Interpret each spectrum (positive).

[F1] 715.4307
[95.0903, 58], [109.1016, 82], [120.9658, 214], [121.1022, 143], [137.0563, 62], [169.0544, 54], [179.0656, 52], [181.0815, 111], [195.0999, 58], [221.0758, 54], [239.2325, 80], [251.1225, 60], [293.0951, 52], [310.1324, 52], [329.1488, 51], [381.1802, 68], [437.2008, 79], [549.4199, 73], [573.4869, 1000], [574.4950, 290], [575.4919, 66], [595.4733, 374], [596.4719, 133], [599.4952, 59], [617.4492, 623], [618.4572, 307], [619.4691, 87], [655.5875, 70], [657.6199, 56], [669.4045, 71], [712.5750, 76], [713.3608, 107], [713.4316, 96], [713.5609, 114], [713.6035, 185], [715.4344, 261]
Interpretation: Likely the lipid PA 36:6 (C39H65O8P, [M+Na]+). (p = 0.76). tR 684 s.
Peaks: 109.1016: C8H13+ | 121.1022: C9H13+ | 137.0563: C6H10NaO2+ | 181.0815: C8H14NaO3+ | 573.4869: C37H65O4+ | 595.4733: C37H64NaO4+ | 617.4492: C39H62NaO4+ | 619.4691: C39H64NaO4+ | 715.4344: C39H65NaO8P+ (precursor)

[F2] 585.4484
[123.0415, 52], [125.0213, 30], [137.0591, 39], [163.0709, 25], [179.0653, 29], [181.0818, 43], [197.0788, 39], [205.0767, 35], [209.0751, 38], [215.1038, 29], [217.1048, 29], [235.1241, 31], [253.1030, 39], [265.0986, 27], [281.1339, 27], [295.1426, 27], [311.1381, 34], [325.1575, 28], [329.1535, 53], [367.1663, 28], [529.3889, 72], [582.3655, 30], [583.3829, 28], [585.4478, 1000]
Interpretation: Ion formula probably C35H62NaO5+. Another ion of the same compound would help confirm this. tR 705 s.

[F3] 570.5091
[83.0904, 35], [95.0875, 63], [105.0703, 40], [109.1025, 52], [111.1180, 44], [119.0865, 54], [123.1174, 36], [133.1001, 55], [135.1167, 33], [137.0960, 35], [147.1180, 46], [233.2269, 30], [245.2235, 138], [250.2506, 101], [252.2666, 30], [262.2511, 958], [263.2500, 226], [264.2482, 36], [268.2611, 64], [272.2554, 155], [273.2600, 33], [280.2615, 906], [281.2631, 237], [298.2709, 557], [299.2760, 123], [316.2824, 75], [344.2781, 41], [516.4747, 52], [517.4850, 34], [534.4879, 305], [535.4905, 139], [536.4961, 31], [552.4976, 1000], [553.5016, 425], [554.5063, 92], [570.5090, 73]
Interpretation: Likely formula C34H67NO5 ([M+H]+, ion C34H68NO5+). (p = 0.99). tR 627 s.
Peaks: 95.0875: C7H11+ | 105.0703: C8H9+ | 109.1025: C8H13+ | 111.1180: C8H15+ | 119.0865: C9H11+ | 133.1001: C10H13+ | 147.1180: C11H15+ | 250.2506: C17H32N+ | 262.2511: C18H32N+ | 268.2611: C17H34NO+ | 272.2554: C16H34NO2+ | 280.2615: C18H34NO+ | 298.2709: C18H36NO2+ | 316.2824: C18H38NO3+ | 344.2781: C19H38NO4+ | 516.4747: C34H62NO2+ | 534.4879: C34H64NO3+ | 552.4976: C34H66NO4+ | 570.5090: C34H68NO5+ (precursor)

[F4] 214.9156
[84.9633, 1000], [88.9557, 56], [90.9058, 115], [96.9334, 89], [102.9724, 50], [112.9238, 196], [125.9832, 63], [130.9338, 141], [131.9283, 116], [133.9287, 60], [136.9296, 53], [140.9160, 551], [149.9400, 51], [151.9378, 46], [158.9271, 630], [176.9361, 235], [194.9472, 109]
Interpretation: Reads as inorganic or metal-containing ion. (p = 0.80). tR 801 s.

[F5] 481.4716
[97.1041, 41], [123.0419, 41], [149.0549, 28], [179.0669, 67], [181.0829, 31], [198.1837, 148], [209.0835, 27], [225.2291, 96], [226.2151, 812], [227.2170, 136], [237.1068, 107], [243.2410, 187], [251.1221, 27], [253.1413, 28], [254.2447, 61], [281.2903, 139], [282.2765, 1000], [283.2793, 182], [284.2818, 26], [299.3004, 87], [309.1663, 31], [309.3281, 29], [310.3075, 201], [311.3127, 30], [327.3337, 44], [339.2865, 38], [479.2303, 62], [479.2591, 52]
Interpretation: Candidate ion formulas, none certain: C30H61N2O2+ 0.51. Top candidate: [M+H]+ of C30H60N2O2. If C30H61N2O2+: fragments: 327.3337 C20H43N2O+, 310.3075 C20H40NO+, 282.2765 C18H36NO+, 243.2410 C14H31N2O+, 226.2151 C14H28NO+, 198.1837 C12H24NO+. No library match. tR 642 s.

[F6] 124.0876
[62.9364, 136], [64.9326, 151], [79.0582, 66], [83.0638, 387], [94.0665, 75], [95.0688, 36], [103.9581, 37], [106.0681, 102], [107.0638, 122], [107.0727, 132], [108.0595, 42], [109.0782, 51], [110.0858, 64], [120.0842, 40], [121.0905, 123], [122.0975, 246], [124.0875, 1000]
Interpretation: The ion is C6H10N3+. This scan alone may not settle the call. tR 790 s.

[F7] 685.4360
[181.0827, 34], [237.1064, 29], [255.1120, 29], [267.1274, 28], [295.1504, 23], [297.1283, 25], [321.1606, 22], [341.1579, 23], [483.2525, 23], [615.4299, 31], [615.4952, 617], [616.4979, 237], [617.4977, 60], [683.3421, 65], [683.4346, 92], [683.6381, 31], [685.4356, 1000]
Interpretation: Reads as siloxane background ion. This scan alone may not settle the call. (p = 0.91). tR 744 s.

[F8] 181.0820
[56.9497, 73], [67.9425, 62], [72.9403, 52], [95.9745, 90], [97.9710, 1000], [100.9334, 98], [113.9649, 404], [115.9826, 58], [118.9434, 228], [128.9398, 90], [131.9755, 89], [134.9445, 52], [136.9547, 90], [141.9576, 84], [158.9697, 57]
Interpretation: Reads as inorganic or metal-containing ion. (p = 0.80). tR 824 s.

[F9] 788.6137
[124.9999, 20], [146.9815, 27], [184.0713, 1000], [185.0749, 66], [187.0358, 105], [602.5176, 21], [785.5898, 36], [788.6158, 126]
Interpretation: Likely the lipid PC 36:1 (C44H86NO8P, [M+H]+). This scan alone may not settle the call. (p = 0.73). tR 787 s.
Peaks: 184.0713: C5H15NO4P+ | 187.0358: C4H12O6P+ | 788.6158: C44H87NO8P+ (precursor)

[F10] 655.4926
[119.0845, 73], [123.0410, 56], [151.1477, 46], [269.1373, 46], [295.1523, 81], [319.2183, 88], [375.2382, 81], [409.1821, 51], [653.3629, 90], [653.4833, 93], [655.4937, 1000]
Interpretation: Ion formula probably C39H68NaO6+. This scan alone may not settle the call. tR 634 s.

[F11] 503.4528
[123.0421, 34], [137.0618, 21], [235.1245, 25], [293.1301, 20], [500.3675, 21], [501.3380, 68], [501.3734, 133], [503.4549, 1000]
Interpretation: The ion is C30H60N2NaO2+. Another ion of the same compound would help confirm this. tR 642 s.

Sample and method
Source given for the study: food metagenome
MS platform: maXis
Extract: ethanol
Material: food and beverage
Method: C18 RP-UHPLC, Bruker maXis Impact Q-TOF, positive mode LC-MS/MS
Project: Global Foodomics dataset 3500
